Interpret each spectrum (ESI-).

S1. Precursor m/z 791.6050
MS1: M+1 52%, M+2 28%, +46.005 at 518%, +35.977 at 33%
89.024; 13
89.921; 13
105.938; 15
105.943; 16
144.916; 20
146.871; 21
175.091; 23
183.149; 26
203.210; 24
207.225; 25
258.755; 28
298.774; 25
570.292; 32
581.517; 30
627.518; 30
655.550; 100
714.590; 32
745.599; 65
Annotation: Neutral losses: CH2O2 to 745.599. Eluted at 11.9 min. Collision energy 35.

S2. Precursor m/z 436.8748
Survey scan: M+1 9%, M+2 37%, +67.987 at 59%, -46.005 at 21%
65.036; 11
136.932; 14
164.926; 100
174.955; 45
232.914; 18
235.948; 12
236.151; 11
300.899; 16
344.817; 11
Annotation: Reads as inorganic or metal-containing ion. (p = 0.80). Eluted at 11.9 min. Collision energy 35.

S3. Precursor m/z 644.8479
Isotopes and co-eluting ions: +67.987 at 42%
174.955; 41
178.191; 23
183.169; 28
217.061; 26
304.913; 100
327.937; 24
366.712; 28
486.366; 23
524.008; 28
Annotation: Reads as inorganic or metal-containing ion. This scan alone may not settle the call. (p = 0.78). Eluted at 11.9 min. Collision energy 35.

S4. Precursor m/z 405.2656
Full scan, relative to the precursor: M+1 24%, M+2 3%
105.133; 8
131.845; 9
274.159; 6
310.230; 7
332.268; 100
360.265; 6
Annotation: Tentative formulas, best first: C24H37O5-, score 0.38. Eluted at 11.9 min. Collision energy 35.

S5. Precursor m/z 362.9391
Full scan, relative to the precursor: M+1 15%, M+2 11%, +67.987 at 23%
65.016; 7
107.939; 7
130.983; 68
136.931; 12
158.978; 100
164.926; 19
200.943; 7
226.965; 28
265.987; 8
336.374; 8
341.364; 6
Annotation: Reads as inorganic or metal-containing ion. (p = 0.80). Eluted at 11.9 min. Collision energy 35.

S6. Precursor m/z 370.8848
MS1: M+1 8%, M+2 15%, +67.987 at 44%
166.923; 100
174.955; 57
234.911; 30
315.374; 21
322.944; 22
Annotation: Reads as inorganic or metal-containing ion. This scan alone may not settle the call. (p = 0.78). Eluted at 11.9 min. Collision energy 35.

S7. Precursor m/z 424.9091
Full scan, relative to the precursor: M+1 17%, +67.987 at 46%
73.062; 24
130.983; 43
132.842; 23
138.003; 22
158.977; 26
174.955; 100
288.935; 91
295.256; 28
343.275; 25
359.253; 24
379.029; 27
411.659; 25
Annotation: Reads as inorganic or metal-containing ion. This scan alone may not settle the call. (p = 0.78). Eluted at 12.0 min. Collision energy 35.

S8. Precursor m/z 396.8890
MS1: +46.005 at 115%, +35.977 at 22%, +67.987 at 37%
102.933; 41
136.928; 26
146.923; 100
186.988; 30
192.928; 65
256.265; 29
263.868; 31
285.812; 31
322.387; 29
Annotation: Reads as inorganic or metal-containing ion. (p = 0.65). Eluted at 12.0 min. Collision energy 35.

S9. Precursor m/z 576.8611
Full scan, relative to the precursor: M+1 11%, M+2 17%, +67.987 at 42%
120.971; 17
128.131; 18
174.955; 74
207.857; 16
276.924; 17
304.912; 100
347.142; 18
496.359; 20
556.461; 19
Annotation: Reads as inorganic or metal-containing ion. (p = 0.65). Eluted at 12.0 min. Collision energy 35.

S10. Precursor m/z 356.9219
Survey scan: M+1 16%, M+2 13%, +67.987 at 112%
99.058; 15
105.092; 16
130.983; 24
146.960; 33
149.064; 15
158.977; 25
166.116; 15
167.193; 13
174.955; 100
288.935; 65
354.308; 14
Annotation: Reads as inorganic or metal-containing ion. (p = 0.80). Eluted at 12.0 min. Collision energy 35.

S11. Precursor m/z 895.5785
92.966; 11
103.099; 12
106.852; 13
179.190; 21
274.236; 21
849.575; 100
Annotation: Neutral losses: CH2O2 to 849.575. Eluted at 12.0 min. Collision energy 35.

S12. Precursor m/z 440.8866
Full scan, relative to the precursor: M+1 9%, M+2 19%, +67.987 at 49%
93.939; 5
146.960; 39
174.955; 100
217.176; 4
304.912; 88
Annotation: Reads as inorganic or metal-containing ion. This scan alone may not settle the call. (p = 0.78). Eluted at 12.0 min. Collision energy 35.

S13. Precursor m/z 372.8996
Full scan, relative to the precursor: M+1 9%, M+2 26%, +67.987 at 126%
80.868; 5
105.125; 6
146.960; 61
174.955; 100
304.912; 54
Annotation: Reads as inorganic or metal-containing ion. (p = 0.80). Eluted at 12.0 min. Collision energy 35.

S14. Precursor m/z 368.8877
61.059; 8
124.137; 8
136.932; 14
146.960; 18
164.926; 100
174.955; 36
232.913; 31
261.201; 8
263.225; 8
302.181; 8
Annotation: Reads as inorganic or metal-containing ion. (p = 0.80) The spectrum may be mixed. Eluted at 12.0 min. Collision energy 35.

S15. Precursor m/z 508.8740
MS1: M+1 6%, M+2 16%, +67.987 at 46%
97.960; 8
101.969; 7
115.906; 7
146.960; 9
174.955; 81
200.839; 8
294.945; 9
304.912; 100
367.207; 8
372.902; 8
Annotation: Reads as inorganic or metal-containing ion. (p = 0.80). Eluted at 12.0 min. Collision energy 35.

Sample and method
Sample origin: Homo sapiens
Acquired on: Obitrap ID-X Tribrid
Sample metadata: material: tibial bone; method: HILIC, negative ESI, metabolomics; decomposition stage: Fresh; clinical group: deceased body donor; time: 2-10 days (fresh, pre-placement)
Study: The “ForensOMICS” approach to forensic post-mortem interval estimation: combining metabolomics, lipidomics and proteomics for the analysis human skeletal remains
